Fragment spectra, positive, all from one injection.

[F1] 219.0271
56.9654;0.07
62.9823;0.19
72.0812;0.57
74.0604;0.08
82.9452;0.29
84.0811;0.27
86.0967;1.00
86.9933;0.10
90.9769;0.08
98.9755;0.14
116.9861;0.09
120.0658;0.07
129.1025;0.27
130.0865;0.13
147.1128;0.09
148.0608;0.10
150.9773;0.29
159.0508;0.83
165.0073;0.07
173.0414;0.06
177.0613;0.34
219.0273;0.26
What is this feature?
Fragments with one fitting formula: 74.0604 C3H8NO+. Elutes at 0.3 min.

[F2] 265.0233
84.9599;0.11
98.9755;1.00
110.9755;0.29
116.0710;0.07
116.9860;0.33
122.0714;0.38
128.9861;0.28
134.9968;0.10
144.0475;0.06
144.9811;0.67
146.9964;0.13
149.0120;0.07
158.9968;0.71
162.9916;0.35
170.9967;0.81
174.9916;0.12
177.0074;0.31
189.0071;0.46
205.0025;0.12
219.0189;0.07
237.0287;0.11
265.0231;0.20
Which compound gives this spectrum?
Likely calcium adduct ion: CaC7H13O8+. Estimated probability 0.97. Elutes at 0.3 min.

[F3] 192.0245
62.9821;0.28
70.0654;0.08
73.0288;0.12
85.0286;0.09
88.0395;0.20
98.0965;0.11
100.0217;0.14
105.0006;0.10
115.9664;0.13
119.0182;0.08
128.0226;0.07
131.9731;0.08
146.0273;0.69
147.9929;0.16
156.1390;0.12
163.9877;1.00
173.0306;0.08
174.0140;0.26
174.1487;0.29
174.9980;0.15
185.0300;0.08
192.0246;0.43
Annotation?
Neutral losses: NH3 to 174.9980, H2O to 174.0140, C5H7NO3 to 62.9821. Elutes at 0.3 min.

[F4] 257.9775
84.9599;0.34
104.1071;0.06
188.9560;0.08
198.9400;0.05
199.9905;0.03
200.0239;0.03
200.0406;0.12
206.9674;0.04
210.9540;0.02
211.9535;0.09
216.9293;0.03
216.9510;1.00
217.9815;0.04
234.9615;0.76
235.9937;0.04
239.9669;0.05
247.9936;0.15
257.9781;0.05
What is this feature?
Reads as inorganic or metal-containing ion. Estimated probability 0.80. Elutes at 0.2 min.

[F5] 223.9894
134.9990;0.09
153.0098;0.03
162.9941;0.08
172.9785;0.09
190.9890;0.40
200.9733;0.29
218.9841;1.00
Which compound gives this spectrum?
Reads as metal adduct ion. Estimated probability 0.58. Elutes at 0.2 min.

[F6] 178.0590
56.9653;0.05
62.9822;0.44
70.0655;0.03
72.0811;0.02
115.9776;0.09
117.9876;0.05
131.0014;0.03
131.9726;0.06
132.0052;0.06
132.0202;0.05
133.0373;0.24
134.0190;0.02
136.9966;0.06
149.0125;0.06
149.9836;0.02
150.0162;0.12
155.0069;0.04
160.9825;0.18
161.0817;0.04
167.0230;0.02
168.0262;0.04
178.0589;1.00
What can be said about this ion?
Ion formula C6H9N3NaO2+; adduct and structure open. This scan alone may not settle the call. Elutes at 0.3 min.

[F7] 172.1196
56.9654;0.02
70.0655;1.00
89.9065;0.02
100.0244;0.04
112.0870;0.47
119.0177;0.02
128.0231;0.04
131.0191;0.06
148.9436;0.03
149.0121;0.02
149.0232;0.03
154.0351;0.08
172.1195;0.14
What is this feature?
Likely formula C6H13N5O ([M+H]+, ion C6H14N5O+). This scan alone may not settle the call. Estimated probability 0.81. Elutes at 0.3 min.
Annotated peaks: 70.0655 C4H8N+ loss of C2H6N4O; 112.0870 C5H10N3+ loss of CH4N2O; 172.1195 C6H14N5O+ precursor

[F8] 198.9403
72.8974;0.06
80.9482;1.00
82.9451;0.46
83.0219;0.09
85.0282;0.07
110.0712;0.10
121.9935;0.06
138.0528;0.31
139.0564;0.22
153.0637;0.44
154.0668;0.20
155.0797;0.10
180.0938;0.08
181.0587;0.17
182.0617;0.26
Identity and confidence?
Reads as inorganic or metal-containing ion. Estimated probability 0.80. Elutes at 0.2 min.

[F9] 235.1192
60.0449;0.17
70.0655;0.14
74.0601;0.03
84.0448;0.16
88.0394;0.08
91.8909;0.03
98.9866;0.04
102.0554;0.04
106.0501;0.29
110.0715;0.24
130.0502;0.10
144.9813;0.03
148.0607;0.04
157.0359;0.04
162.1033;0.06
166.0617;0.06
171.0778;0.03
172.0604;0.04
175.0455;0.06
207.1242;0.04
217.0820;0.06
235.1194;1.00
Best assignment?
Ion formula C11H15N4O2+; adduct and structure open. Class: Carboxylic acids and derivatives. Estimated probability 1.00. Elutes at 0.3 min.
Annotated peaks: 60.0449 C2H6NO+ loss of C9H9N3O; 70.0655 C4H8N+ loss of C7H7N3O2; 74.0601 C3H8NO+ loss of C8H7N3O; 84.0448 C4H6NO+ loss of C7H9N3O; 88.0394 C3H6NO2+ loss of C8H9N3; 102.0554 C4H8NO2+ loss of C7H7N3; 110.0715 C5H8N3+ loss of C6H7NO2; 162.1033 C9H12N3+ loss of C2H3NO2; 166.0617 C7H8N3O2+ loss of C4H7N; 207.1242 C10H15N4O+ loss of CO; 235.1194 C11H15N4O2+ precursor

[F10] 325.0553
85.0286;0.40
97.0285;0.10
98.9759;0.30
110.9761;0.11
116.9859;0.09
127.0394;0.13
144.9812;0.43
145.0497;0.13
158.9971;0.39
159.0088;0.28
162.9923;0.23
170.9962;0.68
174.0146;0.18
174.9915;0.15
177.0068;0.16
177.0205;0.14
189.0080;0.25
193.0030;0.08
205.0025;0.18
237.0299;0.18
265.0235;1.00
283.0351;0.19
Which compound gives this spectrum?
Fragments with one fitting formula: 145.0497 C6H9O4+, 127.0394 C6H7O3+, 97.0285 C5H5O2+, 85.0286 C4H5O2+. Elutes at 0.3 min.

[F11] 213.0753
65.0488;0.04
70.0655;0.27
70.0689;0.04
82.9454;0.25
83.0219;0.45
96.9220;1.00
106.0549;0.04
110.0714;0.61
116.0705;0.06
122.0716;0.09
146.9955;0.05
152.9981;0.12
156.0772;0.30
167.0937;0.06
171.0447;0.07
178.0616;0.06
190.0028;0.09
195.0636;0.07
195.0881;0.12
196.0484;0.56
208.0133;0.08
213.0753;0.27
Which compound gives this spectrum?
Ion formula C6H14KN4O2+; adduct and structure open. This ion alone may not settle the call. Elutes at 0.2 min.

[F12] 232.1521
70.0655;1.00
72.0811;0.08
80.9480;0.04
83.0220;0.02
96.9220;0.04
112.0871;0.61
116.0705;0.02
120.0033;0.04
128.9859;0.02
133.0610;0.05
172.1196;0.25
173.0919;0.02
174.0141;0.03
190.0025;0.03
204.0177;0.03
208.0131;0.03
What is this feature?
Fragments with one fitting formula: 172.1196 C6H14N5O+, 112.0871 C5H10N3+. Elutes at 0.3 min.

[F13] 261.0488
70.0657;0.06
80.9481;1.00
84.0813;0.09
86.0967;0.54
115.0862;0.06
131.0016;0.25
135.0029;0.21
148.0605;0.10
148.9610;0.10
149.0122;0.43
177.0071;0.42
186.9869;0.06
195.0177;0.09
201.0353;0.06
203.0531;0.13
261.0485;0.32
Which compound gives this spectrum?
Fragments with one fitting formula: 148.0605 C5H10NO4+. Elutes at 0.3 min.

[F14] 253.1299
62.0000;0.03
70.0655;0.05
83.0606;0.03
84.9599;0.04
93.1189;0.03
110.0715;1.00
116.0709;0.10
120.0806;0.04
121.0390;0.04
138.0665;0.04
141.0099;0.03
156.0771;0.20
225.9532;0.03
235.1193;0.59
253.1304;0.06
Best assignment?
Tentatively Histidylproline, NC(Cc1c[nH]cn1)C(=O)N1CCCC1C(=O)O or a related isomer (C11H16N4O3, [M+H]+). Class: Carboxylic acids and derivatives. Estimated probability 0.54. Elutes at 0.3 min.
Annotated peaks: 70.0655 C4H8N+ loss of C7H9N3O3; 110.0715 C5H8N3+ loss of C6H9NO3; 116.0709 C5H10NO2+ loss of C6H7N3O; 138.0665 C6H8N3O+ loss of C5H9NO2; 156.0771 C6H10N3O2+ loss of C5H7NO; 235.1193 C11H15N4O2+ loss of H2O; 253.1304 C11H17N4O3+ precursor
Possible structures for C11H16N4O3 [M+H]+ (probability): 0.54 Histidylproline, NC(Cc1c[nH]cn1)C(=O)N1CCCC1C(=O)O; 0.03 Pro-His, O=C(O)C(Cc1cnc[nH]1)NC(=O)C1CCCN1; 0.43 none of these

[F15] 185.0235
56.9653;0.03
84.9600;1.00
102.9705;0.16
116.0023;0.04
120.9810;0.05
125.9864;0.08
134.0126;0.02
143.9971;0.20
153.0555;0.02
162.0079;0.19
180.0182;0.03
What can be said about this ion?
Likely calcium adduct ion: CaC5H9N2O3+. Estimated probability 0.93. Elutes at 0.2 min.

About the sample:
Organism or sample type: Homo sapiens
MS platform: Q Exactive
Run details: material: skin swab
Study: Pharm vs Control Skin study
MassIVE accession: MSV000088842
